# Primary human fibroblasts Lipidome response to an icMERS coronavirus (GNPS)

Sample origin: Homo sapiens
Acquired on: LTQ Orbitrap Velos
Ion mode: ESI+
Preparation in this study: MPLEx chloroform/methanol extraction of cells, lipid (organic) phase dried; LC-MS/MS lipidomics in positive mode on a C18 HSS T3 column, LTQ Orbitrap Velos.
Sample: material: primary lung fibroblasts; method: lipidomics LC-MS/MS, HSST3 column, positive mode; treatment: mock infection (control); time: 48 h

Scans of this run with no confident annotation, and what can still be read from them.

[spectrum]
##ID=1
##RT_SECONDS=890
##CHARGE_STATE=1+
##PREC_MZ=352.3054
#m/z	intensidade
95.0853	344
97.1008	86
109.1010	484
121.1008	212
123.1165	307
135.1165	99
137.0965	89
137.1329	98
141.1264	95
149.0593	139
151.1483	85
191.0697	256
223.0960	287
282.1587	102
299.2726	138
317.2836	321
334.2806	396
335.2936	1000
By mass alone: 151.1483 C11H19+, 137.1329 C10H17+, 137.0965 C9H13O+, 135.1165 C10H15+, 123.1165 C9H15+, 121.1008 C9H13+, 109.1010 C8H13+, 97.1008 C7H13+, 95.0853 C7H11+.

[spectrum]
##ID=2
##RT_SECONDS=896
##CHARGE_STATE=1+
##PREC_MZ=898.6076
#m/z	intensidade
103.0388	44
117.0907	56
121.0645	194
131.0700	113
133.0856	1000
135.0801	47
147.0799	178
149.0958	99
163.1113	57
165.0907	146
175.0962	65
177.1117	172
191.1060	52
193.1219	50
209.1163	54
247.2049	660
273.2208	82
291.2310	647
Tentatively CCCCCCCCCc1ccc(OCCOCCOCCOCCOCCOCCOCCOCCOCCOCCOCCOCCOCCOCCOCCO)cc1 or a related isomer (C45H84O16, [M+NH4]+). Confidence 0.52.
Annotated peaks: 291.2310: C19H31O2+; 273.2208: C19H29O+; 247.2049: C17H27O+; 209.1163: C12H17O3+; 193.1219: C12H17O2+; 191.1060: C12H15O2+; 177.1117: C8H17O4+; 175.0962: C8H15O4+; 165.0907: C10H13O2+; 163.1113: C11H15O+; 149.0958: C10H13O+; 147.0799: C10H11O+; 135.0801: C9H11O+; 133.0856: C6H13O3+; 131.0700: C6H11O3+; 121.0645: C8H9O+; 117.0907: C6H13O2+; 103.0388: C4H7O3+
Chance of each structure for C45H84O16 [M+NH4]+: CCCCCCCCCc1ccc(OCCOCCOCCOCCOCCOCCOCCOCCOCCOCCOCCOCCOCCOCCOCCO)cc1, p=16%; CCCCCC(C)(CC)c1ccc(OCCOCCOCCOCCOCCOCCOCCOCCOCCOCCOCCOCCOCCOCCOCCO)cc1, p=4%; none of these, p=80%

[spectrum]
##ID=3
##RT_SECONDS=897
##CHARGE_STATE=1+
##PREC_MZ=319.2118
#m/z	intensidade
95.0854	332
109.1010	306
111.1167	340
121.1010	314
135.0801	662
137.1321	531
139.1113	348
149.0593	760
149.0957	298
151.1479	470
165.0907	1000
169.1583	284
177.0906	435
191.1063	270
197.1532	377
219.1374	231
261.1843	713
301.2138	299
By mass alone: 151.1479 C11H19+, 137.1321 C10H17+, 111.1167 C8H15+, 109.1010 C8H13+, 95.0854 C7H11+. Candidate ion formulas, none certain: C17H27N4O2+ (96% of fragment height).

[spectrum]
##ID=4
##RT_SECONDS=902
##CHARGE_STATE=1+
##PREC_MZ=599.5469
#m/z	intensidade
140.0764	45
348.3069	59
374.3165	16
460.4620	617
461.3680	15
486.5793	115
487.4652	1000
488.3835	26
Composition C35H67N8+; not identified further. This scan alone may not settle the call.

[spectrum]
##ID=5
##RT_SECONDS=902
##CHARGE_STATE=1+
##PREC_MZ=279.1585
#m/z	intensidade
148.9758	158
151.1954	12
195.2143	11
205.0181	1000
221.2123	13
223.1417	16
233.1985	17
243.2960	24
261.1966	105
Composition C16H23O4+; not identified further. This scan alone may not settle the call. Much of the strong signal is not assigned to this ion.

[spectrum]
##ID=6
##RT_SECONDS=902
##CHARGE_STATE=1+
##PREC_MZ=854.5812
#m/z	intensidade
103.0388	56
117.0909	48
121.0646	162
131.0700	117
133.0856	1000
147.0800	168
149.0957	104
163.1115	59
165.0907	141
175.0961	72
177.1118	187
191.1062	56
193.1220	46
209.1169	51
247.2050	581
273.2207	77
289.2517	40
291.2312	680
Tentatively CCCCCCCCCc1ccc(OCCOCCOCCOCCOCCOCCOCCOCCOCCOCCOCCOCCOCCOCCO)cc1 or a related isomer (C43H80O15, [M+NH4]+). Confidence 0.52.
Annotated peaks: 291.2312: C19H31O2+; 273.2207: C19H29O+; 247.2050: C17H27O+; 209.1169: C12H17O3+; 193.1220: C12H17O2+; 191.1062: C12H15O2+; 177.1118: C8H17O4+; 175.0961: C8H15O4+; 165.0907: C10H13O2+; 163.1115: C11H15O+; 149.0957: C10H13O+; 147.0800: C10H11O+; 133.0856: C6H13O3+; 131.0700: C6H11O3+; 121.0646: C8H9O+; 117.0909: C6H13O2+; 103.0388: C4H7O3+
Chance of each structure for C43H80O15 [M+NH4]+: CCCCCCCCCc1ccc(OCCOCCOCCOCCOCCOCCOCCOCCOCCOCCOCCOCCOCCOCCO)cc1, p=15%; CCC(C)CCC(CC)c1ccc(OCCOCCOCCOCCOCCOCCOCCOCCOCCOCCOCCOCCOCCOCCO)cc1, p=4%; CCCCCCC(C)(C)c1ccc(OCCOCCOCCOCCOCCOCCOCCOCCOCCOCCOCCOCCOCCOCCO)cc1, p=3%; none of these, p=78%

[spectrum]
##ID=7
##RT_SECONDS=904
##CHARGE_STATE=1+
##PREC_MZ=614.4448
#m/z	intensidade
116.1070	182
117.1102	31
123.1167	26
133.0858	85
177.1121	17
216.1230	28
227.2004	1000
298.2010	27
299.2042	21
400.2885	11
Tentatively CCCCCCCCCCCC(=O)OCCOCCOCCOCCOCCOCCOCCOCCOCCO or a related isomer (C30H60O11, [M+NH4]+). Confidence 0.57.
Annotated peaks: 227.2004: C14H27O2+; 133.0858: C6H13O3+
Chance of each structure for C30H60O11 [M+NH4]+: CCCCCCCCCCCC(=O)OCCOCCOCCOCCOCCOCCOCCOCCOCCO, p=57%; none of these, p=43%

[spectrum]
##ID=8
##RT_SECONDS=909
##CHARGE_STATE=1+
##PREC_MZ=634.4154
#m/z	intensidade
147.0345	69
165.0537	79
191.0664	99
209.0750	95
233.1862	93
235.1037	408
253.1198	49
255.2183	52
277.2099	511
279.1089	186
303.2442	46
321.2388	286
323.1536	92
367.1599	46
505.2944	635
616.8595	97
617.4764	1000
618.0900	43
Composition C32H60NO11+; not identified further. This scan alone may not settle the call. Much of the strong signal is not assigned to this ion.
